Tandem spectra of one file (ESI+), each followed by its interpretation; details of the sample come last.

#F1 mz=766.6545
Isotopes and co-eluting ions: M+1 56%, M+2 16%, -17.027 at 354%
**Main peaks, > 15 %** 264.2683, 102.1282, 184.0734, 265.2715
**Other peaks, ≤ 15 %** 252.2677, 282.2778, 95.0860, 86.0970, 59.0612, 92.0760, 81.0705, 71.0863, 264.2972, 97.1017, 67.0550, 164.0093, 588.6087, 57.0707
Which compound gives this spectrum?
Tentative composition C46H88NO7+. Observed at 10.6 min. Collision energy 30.

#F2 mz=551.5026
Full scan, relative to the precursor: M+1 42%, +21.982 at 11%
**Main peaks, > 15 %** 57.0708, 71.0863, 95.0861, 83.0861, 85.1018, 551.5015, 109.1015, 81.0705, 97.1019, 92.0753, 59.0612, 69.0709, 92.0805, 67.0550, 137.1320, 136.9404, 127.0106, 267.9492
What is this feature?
Tentative composition C35H67O4+. Observed at 10.6 min. Collision energy 30.
Peak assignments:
  57.0708 C4H9+
  67.0550 C5H7+
  69.0709 C5H9+
  71.0863 C5H11+
  81.0705 C6H9+
  83.0861 C6H11+
  85.1018 C6H13+
  95.0861 C7H11+
  97.1019 C7H13+
  109.1015 C8H13+
  137.1320 C10H17+
  551.5015 C35H67O4+ precursor

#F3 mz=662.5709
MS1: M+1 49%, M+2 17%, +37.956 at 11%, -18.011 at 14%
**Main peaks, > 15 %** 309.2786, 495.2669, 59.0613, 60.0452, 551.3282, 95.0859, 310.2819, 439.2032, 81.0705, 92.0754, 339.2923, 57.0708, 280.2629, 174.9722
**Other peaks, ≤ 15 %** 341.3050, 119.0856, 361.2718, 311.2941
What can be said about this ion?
Ion formula C41H76NO5+; adduct and structure open. This scan alone may not settle the call. Observed at 10.6 min. Collision energy 30.

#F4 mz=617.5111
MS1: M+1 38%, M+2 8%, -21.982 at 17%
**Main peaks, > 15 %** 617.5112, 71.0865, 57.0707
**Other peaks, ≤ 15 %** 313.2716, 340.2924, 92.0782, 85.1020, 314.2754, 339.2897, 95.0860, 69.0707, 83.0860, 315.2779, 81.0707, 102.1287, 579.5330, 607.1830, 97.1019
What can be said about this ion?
Tentative composition C37H70NaO5+. Observed at 10.6 min. Collision energy 30.

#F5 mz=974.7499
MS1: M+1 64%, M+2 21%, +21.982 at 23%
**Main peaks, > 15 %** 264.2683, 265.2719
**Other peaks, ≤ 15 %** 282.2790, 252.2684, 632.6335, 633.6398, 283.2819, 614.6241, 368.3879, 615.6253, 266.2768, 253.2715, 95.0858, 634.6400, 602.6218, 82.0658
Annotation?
Ion formula C54H104NO13+; adduct and structure open. Observed at 10.6 min. Collision energy 30.

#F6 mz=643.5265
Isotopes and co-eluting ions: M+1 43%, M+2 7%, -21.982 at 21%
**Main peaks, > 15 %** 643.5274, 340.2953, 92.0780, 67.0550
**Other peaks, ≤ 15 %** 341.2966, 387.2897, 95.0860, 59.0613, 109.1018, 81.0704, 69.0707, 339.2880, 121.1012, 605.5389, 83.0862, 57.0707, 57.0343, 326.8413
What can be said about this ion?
Ion formula C39H72NaO5+; adduct and structure open. Likely class: Glycerolipids. Observed at 10.6 min. Collision energy 30.
Peak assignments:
  57.0343 C3H5O+
  57.0707 C4H9+
  67.0550 C5H7+
  69.0707 C5H9+
  81.0704 C6H9+
  83.0862 C6H11+
  95.0860 C7H11+
  109.1018 C8H13+
  121.1012 C9H13+
  339.2880 C19H40NaO3+
  387.2897 C23H40NaO3+
  643.5274 C39H72NaO5+ precursor

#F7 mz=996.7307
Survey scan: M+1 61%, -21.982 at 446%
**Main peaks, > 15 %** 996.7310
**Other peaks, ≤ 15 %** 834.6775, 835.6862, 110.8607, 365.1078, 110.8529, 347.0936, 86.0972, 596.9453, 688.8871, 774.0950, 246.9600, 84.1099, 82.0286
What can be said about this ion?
Tentative composition C54H103NNaO13+. Observed at 10.6 min. Collision energy 30.

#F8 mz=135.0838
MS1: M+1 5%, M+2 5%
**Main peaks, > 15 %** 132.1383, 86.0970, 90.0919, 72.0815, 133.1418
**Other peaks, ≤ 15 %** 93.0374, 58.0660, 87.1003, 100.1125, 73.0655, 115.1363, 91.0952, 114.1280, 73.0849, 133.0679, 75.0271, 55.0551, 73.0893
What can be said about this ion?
Precursor loses C3H6 to 93.0374. By mass alone: 73.0655 C4H9O+, 72.0815 C4H10N+. Formula: undetermined. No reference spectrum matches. Observed at 10.6 min. Collision energy 30.

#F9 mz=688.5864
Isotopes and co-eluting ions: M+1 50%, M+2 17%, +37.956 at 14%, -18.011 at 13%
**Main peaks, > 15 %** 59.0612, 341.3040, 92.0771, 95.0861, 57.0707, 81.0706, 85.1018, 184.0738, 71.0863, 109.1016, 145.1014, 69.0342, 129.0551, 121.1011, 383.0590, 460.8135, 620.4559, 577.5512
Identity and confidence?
By mass alone: 145.1014 C11H13+, 129.0551 C6H9O3+, 109.1016 C8H13+, 95.0861 C7H11+, 85.1018 C6H13+, 81.0706 C6H9+, 71.0863 C5H11+, 69.0342 C4H5O+. Formula: undetermined. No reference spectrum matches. Observed at 10.7 min. Collision energy 30.

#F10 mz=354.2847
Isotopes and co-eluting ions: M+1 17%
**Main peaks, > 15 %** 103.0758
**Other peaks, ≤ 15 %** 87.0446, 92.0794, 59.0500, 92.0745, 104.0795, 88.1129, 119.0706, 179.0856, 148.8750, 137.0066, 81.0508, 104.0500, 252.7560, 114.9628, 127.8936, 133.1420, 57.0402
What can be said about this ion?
Ion C17H40NO6+, likely [M+NH4]+ of C17H36O6; structure open. Likely class: Organooxygen compounds. This scan alone may not settle the call. Observed at 10.7 min. Collision energy 30.
Peak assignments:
  59.0500 C3H7O+
  87.0446 C4H7O2+
  103.0758 C5H11O2+
  119.0706 C5H11O3+
Possible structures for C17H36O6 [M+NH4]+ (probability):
  CCCCOCCOCCOCOCCOCCOCCCC: 38%
  something else: 62%

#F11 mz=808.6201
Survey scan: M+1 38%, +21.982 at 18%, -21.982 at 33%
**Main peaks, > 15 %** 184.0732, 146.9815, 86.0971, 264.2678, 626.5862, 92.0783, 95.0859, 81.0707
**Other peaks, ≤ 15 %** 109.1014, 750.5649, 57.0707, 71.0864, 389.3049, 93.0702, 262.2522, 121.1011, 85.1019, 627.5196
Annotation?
Tentative composition C47H87NO7P+. Observed at 10.7 min. Collision energy 30.
Peak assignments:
  57.0707 C4H9+
  71.0864 C5H11+
  81.0707 C6H9+
  85.1019 C6H13+
  86.0971 C5H12N+
  93.0702 C7H9+
  95.0859 C7H11+
  109.1014 C8H13+
  121.1011 C9H13+
  184.0732 C5H15NO4P+

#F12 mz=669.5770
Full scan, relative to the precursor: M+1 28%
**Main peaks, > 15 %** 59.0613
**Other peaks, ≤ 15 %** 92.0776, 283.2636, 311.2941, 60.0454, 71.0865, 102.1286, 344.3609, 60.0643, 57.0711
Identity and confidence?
Tentative composition C39H77N2O6+. Another ion of the same compound would help confirm this. Observed at 10.8 min. Collision energy 30.
Peak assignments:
  59.0613 C2H7N2+
  60.0454 C2H6NO+
  71.0865 C5H11+
  102.1286 C6H16N+
  283.2636 C18H35O2+

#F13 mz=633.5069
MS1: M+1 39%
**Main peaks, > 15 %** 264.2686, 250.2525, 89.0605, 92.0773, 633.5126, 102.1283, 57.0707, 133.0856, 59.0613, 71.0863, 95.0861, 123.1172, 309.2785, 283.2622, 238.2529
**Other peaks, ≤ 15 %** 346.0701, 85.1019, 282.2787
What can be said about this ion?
Ion formula C37H70NaO6+; adduct and structure open. Another ion of the same compound would help confirm this. Much of the strong signal is not assigned to this ion. Observed at 10.8 min. Collision energy 30.

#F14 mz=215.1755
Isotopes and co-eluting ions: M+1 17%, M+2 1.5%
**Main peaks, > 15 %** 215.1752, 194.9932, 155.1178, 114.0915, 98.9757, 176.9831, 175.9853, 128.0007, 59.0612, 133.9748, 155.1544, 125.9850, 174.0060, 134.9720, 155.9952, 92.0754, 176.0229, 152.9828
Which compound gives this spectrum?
Ion formula C11H23N2O2+; adduct and structure open. This scan alone may not settle the call. Much of the strong signal is not assigned to this ion. Observed at 10.8 min. Collision energy 30.

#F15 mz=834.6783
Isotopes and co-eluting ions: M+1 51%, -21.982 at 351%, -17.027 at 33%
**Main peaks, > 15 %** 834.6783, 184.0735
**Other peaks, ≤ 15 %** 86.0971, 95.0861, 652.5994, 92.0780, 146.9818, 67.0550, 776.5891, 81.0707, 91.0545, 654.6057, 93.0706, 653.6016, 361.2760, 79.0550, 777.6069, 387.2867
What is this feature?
By mass alone: 95.0861 C7H11+, 93.0706 C7H9+, 91.0545 C7H7+, 86.0971 C5H12N+, 81.0707 C6H9+, 79.0550 C6H7+. Formula: undetermined. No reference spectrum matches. Observed at 10.8 min. Collision energy 30.

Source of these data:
Sample origin: Homo sapiens
MS platform: Thermo Q Exactive Orbitrap
Material: cultured cells
Strain: THP1
Genotype: IFITM3 overexpression
Sample metadata: chromatography: Reversed phase; ACQUITY UPLC HSS T3 (150 x 2.1mm,1.8um); group: THP1 Oe-IFITM3
Data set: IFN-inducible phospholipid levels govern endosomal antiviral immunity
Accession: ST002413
